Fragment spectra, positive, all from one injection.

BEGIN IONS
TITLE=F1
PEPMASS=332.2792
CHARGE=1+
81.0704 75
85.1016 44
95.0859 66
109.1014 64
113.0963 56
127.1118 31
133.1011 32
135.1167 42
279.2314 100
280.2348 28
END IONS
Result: Likely formula C18H34O4 ([M+NH4]+, ion C18H38NO4+). Estimated probability 0.76. Observed at 341 s.
Peak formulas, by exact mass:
- m/z 81.0704 C6H9+
- m/z 85.1016 C6H13+
- m/z 95.0859 C7H11+
- m/z 109.1014 C8H13+
- m/z 113.0963 C7H13O+
- m/z 127.1118 C8H15O+
- m/z 133.1011 C10H13+ loss of C8H25NO4
- m/z 135.1167 C10H15+ loss of C8H23NO4
- m/z 279.2314 C18H31O2+ loss of 2 H2O + NH3

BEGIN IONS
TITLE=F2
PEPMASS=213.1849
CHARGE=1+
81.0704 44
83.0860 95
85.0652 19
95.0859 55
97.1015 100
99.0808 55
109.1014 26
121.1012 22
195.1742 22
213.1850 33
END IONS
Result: Tentatively delta-Tridecalactone, CCCCCCCCC1CCCC(=O)O1 or a related isomer (C13H24O2, [M+H]+). Estimated probability 0.56. Observed at 341 s.
Peak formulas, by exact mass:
- m/z 81.0704 C6H9+ loss of C7H16O2
- m/z 83.0860 C6H11+ loss of C7H14O2
- m/z 85.0652 C5H9O+ loss of C8H16O
- m/z 95.0859 C7H11+ loss of C6H14O2
- m/z 97.1015 C7H13+ loss of C6H12O2
- m/z 99.0808 C6H11O+ loss of C7H14O
- m/z 109.1014 C8H13+ loss of C5H12O2
- m/z 195.1742 C13H23O+ loss of H2O
- m/z 213.1850 C13H25O2+ (precursor)

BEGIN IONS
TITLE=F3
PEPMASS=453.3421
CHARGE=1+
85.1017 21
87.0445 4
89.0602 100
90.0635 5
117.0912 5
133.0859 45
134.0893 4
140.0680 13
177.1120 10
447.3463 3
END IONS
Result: Tentatively CCCCCCCCCOCCOCCOCCOCCOCCOCCOCCO (C23H48O8, [M+H]+). Estimated probability 0.51. Observed at 342 s.
Ranked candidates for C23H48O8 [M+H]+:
- CCCCCCCCCOCCOCCOCCOCCOCCOCCOCCO, p=51%
- CC(C)CCCCCCOCCOCCOCCOCCOCCOCCOCCO (in silico), p=3%
- not listed, p=46%
Peak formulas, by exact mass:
- m/z 85.1017 C6H13+
- m/z 89.0602 C4H9O2+
- m/z 117.0912 C6H13O2+
- m/z 133.0859 C6H13O3+
- m/z 177.1120 C8H17O4+

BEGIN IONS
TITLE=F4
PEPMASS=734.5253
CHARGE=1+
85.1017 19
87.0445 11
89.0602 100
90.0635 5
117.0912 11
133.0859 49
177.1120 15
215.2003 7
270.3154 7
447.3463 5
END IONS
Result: Tentatively CCCCCCCCCOCCOCCOCCOCCOCCOCCOCCOCCOCCOCCOCCOCCOCCO or a related isomer (C35H72O14, [M+NH4]+). Estimated probability 0.52. Observed at 343 s.
Ranked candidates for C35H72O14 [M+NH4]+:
- CCCCCCCCCOCCOCCOCCOCCOCCOCCOCCOCCOCCOCCOCCOCCOCCO, p=40%
- not listed, p=60%
Peak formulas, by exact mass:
- m/z 85.1017 C6H13+
- m/z 87.0445 C4H7O2+
- m/z 89.0602 C4H9O2+
- m/z 117.0912 C6H13O2+
- m/z 133.0859 C6H13O3+
- m/z 177.1120 C8H17O4+
- m/z 215.2003 C13H27O2+
- m/z 270.3154 C18H40N+

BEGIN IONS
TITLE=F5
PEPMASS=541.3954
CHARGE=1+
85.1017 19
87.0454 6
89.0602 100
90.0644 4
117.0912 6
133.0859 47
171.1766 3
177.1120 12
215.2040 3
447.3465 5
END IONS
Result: Tentatively CCCCCCCCCOCCOCCOCCOCCOCCOCCOCCOCCOCCO or a related isomer (C27H56O10, [M+H]+). Estimated probability 0.52. Observed at 344 s.
Ranked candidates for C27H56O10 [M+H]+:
- CCCCCCCCCOCCOCCOCCOCCOCCOCCOCCOCCOCCO, p=41%
- not listed, p=59%
Peak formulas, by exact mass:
- m/z 85.1017 C6H13+
- m/z 89.0602 C4H9O2+
- m/z 117.0912 C6H13O2+
- m/z 133.0859 C6H13O3+
- m/z 177.1120 C8H17O4+

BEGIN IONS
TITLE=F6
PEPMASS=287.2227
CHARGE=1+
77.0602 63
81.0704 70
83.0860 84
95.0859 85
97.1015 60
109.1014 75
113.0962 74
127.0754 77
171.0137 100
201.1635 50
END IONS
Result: By mass alone: 127.0754 C7H11O2+, 113.0962 C7H13O+, 109.1014 C8H13+, 97.1015 C7H13+, 95.0859 C7H11+, 83.0860 C6H11+, 81.0704 C6H9+, 77.0602 C3H9O2+. No confident formula. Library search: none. Observed at 347 s.

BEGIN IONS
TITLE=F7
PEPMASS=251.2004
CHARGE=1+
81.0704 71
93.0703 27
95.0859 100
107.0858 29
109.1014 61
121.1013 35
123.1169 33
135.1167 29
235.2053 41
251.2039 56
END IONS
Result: By mass alone: 135.1167 C10H15+, 121.1013 C9H13+, 109.1014 C8H13+, 107.0858 C8H11+, 95.0859 C7H11+, 93.0703 C7H9+, 81.0704 C6H9+. No confident formula. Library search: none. Observed at 348 s.

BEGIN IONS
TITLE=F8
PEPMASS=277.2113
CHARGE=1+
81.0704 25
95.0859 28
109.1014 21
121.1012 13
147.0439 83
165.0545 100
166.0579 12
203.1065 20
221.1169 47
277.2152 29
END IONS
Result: No confident formula. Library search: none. Observed at 348 s.

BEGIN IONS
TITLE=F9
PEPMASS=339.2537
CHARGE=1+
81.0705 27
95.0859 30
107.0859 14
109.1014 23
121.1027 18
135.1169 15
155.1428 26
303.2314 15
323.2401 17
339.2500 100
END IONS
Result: Candidate ion formulas, none certain: C20H35O4+, score 0.83. If right, neutral C20H34O4, [M+H]+. Under C20H35O4+: peaks explained: 303.2314 C20H31O2+, 155.1428 C10H19O+, 135.1169 C10H15+, 109.1014 C8H13+, 107.0859 C8H11+, 95.0859 C7H11+, 81.0705 C6H9+. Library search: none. Observed at 349 s.

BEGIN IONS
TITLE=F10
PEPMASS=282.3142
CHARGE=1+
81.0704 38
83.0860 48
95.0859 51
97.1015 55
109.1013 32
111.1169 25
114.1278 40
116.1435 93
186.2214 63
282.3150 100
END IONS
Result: By mass alone: 116.1435 C7H18N+, 114.1278 C7H16N+, 111.1169 C8H15+, 97.1015 C7H13+, 83.0860 C6H11+, 81.0704 C6H9+. Candidate ion formulas, none certain: C19H40N+, score 0.41. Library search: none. Observed at 350 s.

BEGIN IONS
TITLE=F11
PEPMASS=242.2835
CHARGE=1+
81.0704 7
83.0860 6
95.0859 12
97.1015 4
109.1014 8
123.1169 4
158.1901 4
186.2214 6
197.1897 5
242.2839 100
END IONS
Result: Ion formula C16H36N+; adduct and structure open. Observed at 356 s.

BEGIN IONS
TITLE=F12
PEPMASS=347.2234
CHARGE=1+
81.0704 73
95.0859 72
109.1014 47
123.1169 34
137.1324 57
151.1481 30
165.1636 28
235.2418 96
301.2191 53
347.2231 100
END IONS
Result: Ion formula probably C21H31O4+. Estimated probability 0.79. Observed at 356 s.
Peak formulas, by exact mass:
- m/z 81.0704 C6H9+
- m/z 95.0859 C7H11+
- m/z 109.1014 C8H13+
- m/z 137.1324 C10H17+
- m/z 151.1481 C11H19+ loss of C10H12O4
- m/z 165.1636 C12H21+ loss of C9H10O4
- m/z 347.2231 C21H31O4+ (precursor)

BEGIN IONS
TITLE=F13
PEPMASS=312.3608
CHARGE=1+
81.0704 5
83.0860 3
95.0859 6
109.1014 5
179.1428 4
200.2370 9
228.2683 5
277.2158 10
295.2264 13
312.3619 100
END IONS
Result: Ion formula probably C21H46N+. This scan alone may not settle the call. Observed at 357 s.

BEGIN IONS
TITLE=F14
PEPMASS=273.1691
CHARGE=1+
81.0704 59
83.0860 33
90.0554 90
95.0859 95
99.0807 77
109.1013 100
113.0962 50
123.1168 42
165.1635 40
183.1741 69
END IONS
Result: Ion formula probably C14H25O5+. This ion alone may not settle the call. Estimated probability 0.86. Observed at 358 s.
Peak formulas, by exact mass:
- m/z 81.0704 C6H9+ loss of C8H16O5
- m/z 83.0860 C6H11+ loss of C8H14O5
- m/z 95.0859 C7H11+ loss of C7H14O5
- m/z 99.0807 C6H11O+ loss of C8H14O4
- m/z 109.1013 C8H13+ loss of C6H12O5
- m/z 113.0962 C7H13O+ loss of C7H12O4
- m/z 165.1635 C12H21+ loss of C2H4O5
- m/z 183.1741 C12H23O+ loss of C2H2O4

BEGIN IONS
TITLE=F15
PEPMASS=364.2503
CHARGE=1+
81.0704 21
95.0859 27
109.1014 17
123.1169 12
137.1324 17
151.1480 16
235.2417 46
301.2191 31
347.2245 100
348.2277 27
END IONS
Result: Likely formula C18H34O4S ([M+NH4]+, ion C18H38NO4S+). Estimated probability 0.73. Observed at 359 s.
Peak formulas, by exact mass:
- m/z 81.0704 C6H9+
- m/z 95.0859 C7H11+
- m/z 109.1014 C8H13+
- m/z 137.1324 C10H17+
- m/z 151.1480 C11H19+
- m/z 235.2417 C17H31+ loss of CH7NO4S
- m/z 301.2191 C17H33O2S+ loss of CH5NO2
- m/z 347.2245 C18H35O4S+ loss of NH3

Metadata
Acquired on: Q Exactive
Preparation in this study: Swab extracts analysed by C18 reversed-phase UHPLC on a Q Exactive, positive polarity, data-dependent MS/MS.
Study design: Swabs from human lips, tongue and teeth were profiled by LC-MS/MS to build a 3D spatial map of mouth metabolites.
Run type: standard
Method: C18 RP-UHPLC, Q Exactive, positive mode
Data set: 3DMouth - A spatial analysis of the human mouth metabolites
Tags: Human, Swab, Mouth, Teeth
